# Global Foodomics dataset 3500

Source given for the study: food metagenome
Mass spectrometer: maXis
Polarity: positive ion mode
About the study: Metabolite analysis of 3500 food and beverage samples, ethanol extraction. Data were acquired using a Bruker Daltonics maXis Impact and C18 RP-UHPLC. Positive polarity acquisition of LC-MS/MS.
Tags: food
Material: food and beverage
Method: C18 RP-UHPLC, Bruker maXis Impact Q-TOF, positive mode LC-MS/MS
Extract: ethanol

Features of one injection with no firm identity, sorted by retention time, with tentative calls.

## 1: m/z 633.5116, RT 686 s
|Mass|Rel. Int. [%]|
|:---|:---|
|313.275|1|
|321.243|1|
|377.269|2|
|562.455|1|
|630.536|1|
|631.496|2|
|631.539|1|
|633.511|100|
Ion formula probably C34H69N2O8+. This scan alone may not settle the call.
Fragment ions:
- 313.275: C19H37O3+
- 321.243: C20H33O3+
- 377.269: C18H37N2O6+
- 633.511: C34H69N2O8+ (precursor)

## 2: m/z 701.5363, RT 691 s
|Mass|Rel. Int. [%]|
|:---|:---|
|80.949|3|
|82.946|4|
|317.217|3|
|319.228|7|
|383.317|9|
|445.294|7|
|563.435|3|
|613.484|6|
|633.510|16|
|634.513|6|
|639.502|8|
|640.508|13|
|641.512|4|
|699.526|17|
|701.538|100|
Ion formula probably C41H74NaO7+. This scan alone may not settle the call.
Fragment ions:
- 445.294: C25H42NaO5+
- 563.435: C34H59O6+
- 701.538: C41H74NaO7+ (precursor)

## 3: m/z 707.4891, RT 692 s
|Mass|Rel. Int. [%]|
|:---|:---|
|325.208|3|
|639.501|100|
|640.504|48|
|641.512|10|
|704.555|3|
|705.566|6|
Ion formula probably C42H68NaO7+. This ion alone may not settle the call.

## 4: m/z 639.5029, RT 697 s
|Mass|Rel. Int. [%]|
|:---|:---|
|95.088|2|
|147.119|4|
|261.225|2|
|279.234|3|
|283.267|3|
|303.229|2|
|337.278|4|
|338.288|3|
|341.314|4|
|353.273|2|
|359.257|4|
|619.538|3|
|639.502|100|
Ion formula probably C41H67O5+. This scan alone may not settle the call.

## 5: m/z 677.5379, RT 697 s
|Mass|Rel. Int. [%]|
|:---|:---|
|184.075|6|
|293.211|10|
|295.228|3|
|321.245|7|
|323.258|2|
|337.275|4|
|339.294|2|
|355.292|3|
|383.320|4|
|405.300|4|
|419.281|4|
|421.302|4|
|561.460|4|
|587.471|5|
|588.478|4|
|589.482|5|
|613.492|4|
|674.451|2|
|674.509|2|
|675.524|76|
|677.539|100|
Ion formula probably C39H74NaO7+.

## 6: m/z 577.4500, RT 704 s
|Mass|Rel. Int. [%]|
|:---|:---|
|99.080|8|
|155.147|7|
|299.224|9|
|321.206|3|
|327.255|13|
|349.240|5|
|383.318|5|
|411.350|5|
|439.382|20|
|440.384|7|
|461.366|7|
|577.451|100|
Tentative formulas, best first: C35H61O6+ (score 0.33, explains 91%). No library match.

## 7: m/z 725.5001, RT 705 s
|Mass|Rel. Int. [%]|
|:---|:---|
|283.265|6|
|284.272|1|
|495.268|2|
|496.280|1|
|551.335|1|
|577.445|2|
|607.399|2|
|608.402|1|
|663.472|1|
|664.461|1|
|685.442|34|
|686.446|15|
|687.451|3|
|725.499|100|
Ion formula probably C39H73NaO8P+. What was isolated is the M+2 isotope of that ion.

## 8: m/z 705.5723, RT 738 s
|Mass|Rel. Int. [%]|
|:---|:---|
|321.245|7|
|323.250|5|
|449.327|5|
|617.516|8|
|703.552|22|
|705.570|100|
Ion formula probably C41H78NaO7+. This scan alone may not settle the call.

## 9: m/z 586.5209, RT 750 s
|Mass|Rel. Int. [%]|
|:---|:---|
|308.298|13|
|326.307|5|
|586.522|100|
Ion formula C36H69NNaO3+; adduct and structure open. This ion alone may not settle the call.

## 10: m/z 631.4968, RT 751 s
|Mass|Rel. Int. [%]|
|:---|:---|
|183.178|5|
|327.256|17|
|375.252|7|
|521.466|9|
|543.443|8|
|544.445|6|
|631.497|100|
Ion formula probably C37H68NaO6+. Class: Glycerolipids.
Fragment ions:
- 327.256: C19H35O4+
- 375.252: C21H36NaO4+
- 631.497: C37H68NaO6+ (precursor)

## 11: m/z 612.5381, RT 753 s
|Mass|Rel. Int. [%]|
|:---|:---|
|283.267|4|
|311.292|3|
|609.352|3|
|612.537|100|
Ion formula C38H71NNaO3+; adduct and structure open. This ion alone may not settle the call.

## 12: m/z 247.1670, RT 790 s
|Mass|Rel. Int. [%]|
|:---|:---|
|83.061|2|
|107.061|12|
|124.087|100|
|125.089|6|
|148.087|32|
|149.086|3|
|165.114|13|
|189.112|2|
Ion formula probably C12H19N6+.
Fragment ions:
- 107.061: C6H7N2+
- 124.087: C6H10N3+
- 148.087: C8H10N3+
- 165.114: C8H13N4+

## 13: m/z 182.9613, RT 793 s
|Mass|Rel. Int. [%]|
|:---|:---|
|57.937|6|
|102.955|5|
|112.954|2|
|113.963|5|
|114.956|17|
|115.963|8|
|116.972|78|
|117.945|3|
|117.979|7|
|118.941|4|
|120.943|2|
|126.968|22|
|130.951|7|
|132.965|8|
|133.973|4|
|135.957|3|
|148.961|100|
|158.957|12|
Likely inorganic or metal-containing ion.

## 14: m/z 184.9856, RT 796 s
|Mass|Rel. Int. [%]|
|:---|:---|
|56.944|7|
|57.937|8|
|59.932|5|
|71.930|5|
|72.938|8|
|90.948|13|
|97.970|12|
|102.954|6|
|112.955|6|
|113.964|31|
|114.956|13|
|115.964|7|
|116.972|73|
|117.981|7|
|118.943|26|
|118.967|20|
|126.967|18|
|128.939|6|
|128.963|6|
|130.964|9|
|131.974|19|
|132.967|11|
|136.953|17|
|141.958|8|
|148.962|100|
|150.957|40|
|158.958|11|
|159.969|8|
Likely inorganic or metal-containing ion.

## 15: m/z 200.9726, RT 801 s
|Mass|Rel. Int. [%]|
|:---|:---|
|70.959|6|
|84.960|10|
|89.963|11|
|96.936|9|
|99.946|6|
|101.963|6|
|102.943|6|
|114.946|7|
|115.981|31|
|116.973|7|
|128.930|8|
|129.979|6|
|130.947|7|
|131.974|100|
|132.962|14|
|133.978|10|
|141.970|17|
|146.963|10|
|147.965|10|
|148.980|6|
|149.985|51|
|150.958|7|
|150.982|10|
Likely inorganic or metal-containing ion.

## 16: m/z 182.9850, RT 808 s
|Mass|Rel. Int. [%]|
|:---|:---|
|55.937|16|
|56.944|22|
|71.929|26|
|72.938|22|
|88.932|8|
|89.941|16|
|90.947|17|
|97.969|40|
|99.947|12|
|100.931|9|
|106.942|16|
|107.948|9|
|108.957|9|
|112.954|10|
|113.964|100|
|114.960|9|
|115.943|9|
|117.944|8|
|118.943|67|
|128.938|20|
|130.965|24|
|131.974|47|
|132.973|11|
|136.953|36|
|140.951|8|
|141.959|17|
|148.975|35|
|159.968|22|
Likely inorganic or metal-containing ion.
